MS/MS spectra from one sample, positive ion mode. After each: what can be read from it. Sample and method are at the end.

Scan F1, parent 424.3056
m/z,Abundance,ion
93.0701,40,
95.0856,65,C7H11+
143.0858,48,C11H11+
145.1012,66,C11H13+
157.1017,61,C12H13+
183.1172,47,C14H15+
185.1329,51,C14H17+
197.1331,41,C15H17+
199.1490,57,C15H19+
209.1329,98,C16H17+
211.1489,46,C16H19+
223.1486,40,C17H19+
225.1637,64,C17H21+
227.1434,75,C16H19O+
235.1486,172,
245.1538,164,
253.1586,180,
271.1696,341,
285.1848,58,
297.1847,84,
311.1995,44,
317.2267,208,
335.2371,483,C24H31O+ loss of H11NO4
336.2395,51,
353.2481,999,C24H33O2+ loss of H9NO3
354.2520,97,
371.2586,348,C24H35O3+ loss of 2 H2O + NH3
389.2696,190,C24H37O4+ loss of H2O + NH3
Tentatively 7-Ketodeoxycholic acid, CC(CCC(=O)O)C1CCC2C3C(=O)CC4CC(O)CCC4(C)C3CC(O)C12C (C24H38O5, [M+NH4]+). Likely class: Steroids and steroid derivatives. RT = 276 s.
Possible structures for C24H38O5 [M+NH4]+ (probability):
7-Ketodeoxycholic acid, CC(CCC(=O)O)C1CCC2C3C(=O)CC4CC(O)CCC4(C)C3CC(O)C12C (67%)
other (33%)

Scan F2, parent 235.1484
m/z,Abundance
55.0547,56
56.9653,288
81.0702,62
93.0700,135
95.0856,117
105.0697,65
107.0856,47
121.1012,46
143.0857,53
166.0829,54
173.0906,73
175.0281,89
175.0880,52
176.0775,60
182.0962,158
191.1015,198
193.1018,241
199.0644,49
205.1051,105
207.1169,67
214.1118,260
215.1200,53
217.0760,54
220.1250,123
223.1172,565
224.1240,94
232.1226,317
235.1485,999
Losses from the precursor: C2H4 to 207.1169, C3H6 to 193.1018. Small ions: 143.0857 C11H11+, 105.0697 C8H9+, 55.0547 C4H7+. Formula: undetermined. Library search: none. RT = 276 s

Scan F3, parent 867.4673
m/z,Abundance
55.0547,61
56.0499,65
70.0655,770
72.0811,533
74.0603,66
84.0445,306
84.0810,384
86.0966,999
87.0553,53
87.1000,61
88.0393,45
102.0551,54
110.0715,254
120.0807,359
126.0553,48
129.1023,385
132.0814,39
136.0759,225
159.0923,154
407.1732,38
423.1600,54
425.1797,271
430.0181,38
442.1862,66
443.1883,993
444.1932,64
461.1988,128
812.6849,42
Small ions: 159.0923 C10H11N2+, 136.0759 C8H10NO+, 120.0807 C8H10N+, 110.0715 C5H8N3+, 102.0551 C4H8NO2+, 87.0553 C3H7N2O+, 86.0966 C5H12N+, 84.0810 C5H10N+, 84.0445 C4H6NO+, 74.0603 C3H8NO+, 72.0811 C4H10N+, 70.0655 C4H8N+, 56.0499 C3H6N+, 55.0547 C4H7+. Often a marker: 159.0923 (tryptophan immonium), 136.0759 (tyrosine immonium), 120.0807 (phenylalanine immonium); isomers are possible. Formula: undetermined. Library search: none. RT = 277 s

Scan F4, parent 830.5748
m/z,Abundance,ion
55.0547,73,C4H7+
56.0499,81,C3H6N+
70.0655,961,C4H8N+
72.0812,477,C4H10N+
74.0604,110,C3H8NO+
84.0446,266,C4H6NO+
84.0810,451,C5H10N+
86.0966,999,C5H12N+
102.0550,113,C4H8NO2+
104.0529,83,
110.0713,156,
120.0809,156,C8H10N+
129.1024,395,
131.0815,84,
136.0757,106,C8H10NO+
157.1341,72,
159.0768,369,
169.1338,184,
185.0924,77,
187.1079,74,
230.1138,251,
253.1591,86,C18H21O+
271.1694,154,C18H23O2+
317.2260,72,C24H29+
335.2369,289,C24H31O+
353.2484,708,C24H33O2+
371.2584,241,C24H35O3+
389.2695,370,C24H37O4+
Tentatively 7-Ketodeoxycholic acid, CC(CCC(=O)O)C1CCC2C3C(=O)CC4CC(O)CCC4(C)C3CC(O)C12C (C24H38O5, [2M+NH4]+). This ion alone may not settle the call. RT = 277 s

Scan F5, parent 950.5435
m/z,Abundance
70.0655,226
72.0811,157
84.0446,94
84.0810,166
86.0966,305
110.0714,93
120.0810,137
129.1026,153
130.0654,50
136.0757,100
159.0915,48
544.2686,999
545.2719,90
Small ions: 120.0810 C8H10N+, 110.0714 C5H8N3+, 86.0966 C5H12N+, 84.0810 C5H10N+, 84.0446 C4H6NO+, 72.0811 C4H10N+, 70.0655 C4H8N+. Often a marker: 86.0966 (leucine or isoleucine immonium), 84.0810 (lysine or pipecolate immonium), 70.0655 (proline immonium); isomers are possible. Formula: undetermined. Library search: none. RT = 278 s

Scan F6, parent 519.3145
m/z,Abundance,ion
86.0969,26,
104.1074,17,
126.0225,16,
129.1024,17,
148.0041,185,
300.9673,16,
343.1872,15,
352.0864,15,
359.2418,16,
388.2500,15,
395.2566,33,
429.8351,14,
447.2938,632,C21H44NaO8+ loss of C3H4O2
448.2971,66,
487.4062,15,
519.3149,999,C24H48NaO10+ precursor
Likely formula C24H48O10 ([M+Na]+, ion C24H48NaO10+). This ion alone may not settle the call. RT = 278 s

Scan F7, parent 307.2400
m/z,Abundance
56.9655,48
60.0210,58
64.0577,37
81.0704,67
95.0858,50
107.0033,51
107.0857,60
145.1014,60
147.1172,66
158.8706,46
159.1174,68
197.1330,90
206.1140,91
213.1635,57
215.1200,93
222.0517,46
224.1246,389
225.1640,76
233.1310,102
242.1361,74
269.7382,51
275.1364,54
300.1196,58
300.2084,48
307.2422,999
Small ions: 159.1174 C12H15+, 147.1172 C11H15+, 145.1014 C11H13+, 107.0857 C8H11+, 95.0858 C7H11+, 81.0704 C6H9+. Formula: undetermined. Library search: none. RT = 279 s

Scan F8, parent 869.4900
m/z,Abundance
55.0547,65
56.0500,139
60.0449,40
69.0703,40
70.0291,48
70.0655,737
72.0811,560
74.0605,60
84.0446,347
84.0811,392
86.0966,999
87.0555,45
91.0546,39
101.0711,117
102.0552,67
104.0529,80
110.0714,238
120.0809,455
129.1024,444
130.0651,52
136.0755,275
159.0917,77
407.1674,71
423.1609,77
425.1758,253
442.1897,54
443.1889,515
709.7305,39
Small ions: 159.0917 C10H11N2+, 130.0651 C9H8N+, 120.0809 C8H10N+, 110.0714 C5H8N3+, 102.0552 C4H8NO2+, 101.0711 C4H9N2O+, 86.0966 C5H12N+, 84.0811 C5H10N+, 84.0446 C4H6NO+, 74.0605 C3H8NO+, 72.0811 C4H10N+, 70.0655 C4H8N+, 56.0500 C3H6N+, 55.0547 C4H7+. Often a marker: 120.0809 (phenylalanine immonium), 110.0714 (histidine immonium), 86.0966 (leucine or isoleucine immonium); isomers are possible. Formula: undetermined. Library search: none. RT = 279 s

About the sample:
Species: Mus musculus
Acquired on: Q Exactive
Sample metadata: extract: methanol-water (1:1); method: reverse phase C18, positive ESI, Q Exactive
Data set: ABX 3D Mouse Plates 1-16
Tags: 3DMouse
Repository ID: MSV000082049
